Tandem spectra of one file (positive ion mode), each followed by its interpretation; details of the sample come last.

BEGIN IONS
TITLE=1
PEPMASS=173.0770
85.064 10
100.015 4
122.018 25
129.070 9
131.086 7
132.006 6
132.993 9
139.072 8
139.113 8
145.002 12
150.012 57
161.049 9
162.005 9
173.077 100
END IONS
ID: Formula: undetermined. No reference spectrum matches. Retention time: 114 s.

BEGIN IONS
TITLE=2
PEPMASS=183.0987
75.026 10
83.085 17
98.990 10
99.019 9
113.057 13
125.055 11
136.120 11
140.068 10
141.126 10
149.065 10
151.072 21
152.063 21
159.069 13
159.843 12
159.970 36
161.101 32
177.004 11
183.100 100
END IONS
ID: Losses from the precursor: CH4O to 151.072. Small ions: 83.085 C6H11+. Formula: undetermined. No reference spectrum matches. Retention time: 168 s.

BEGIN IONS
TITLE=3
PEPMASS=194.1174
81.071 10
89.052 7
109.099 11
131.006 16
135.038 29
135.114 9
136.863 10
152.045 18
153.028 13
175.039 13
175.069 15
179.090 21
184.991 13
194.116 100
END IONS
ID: Best ion formula, uncertain: C11H16NO2+. Much of the strong signal is not assigned to this ion. Retention time: 118 s.

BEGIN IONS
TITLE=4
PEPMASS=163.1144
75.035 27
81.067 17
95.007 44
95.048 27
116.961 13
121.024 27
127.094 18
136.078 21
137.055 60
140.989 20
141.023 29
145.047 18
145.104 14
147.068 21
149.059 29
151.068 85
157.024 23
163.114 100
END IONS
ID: Losses from the precursor: H2O to 145.104, 2 H2O to 127.094. Formula: undetermined. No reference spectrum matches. Retention time: 169 s.

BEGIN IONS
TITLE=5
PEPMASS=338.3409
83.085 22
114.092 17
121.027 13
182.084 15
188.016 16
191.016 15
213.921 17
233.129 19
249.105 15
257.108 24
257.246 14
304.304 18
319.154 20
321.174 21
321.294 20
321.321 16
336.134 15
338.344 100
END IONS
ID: Best ion formula, uncertain: C22H44NO+. This spectrum alone may not be enough to confirm it. Much of the strong signal is not assigned to this ion. Retention time: 163 s.

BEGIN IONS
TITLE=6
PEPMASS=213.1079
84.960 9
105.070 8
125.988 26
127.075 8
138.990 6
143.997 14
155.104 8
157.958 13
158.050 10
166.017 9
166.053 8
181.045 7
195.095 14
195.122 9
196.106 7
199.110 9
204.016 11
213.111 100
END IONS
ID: Formula: undetermined. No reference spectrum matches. Retention time: 149 s.

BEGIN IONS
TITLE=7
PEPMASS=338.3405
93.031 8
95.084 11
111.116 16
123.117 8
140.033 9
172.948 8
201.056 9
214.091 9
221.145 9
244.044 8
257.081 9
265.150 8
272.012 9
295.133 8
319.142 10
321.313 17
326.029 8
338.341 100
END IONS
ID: Best ion formula, uncertain: C22H44NO+. Retention time: 165 s.

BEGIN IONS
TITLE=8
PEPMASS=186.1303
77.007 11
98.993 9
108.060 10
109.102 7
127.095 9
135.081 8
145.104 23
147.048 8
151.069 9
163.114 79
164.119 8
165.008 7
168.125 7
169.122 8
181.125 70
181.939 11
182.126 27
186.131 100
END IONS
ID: Small ions: 109.102 C8H13+. Formula: undetermined. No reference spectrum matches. Retention time: 141 s.

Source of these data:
Mass spectrometer: maXis
Sample: run type: blank
Data set: CalTech murine model autism study
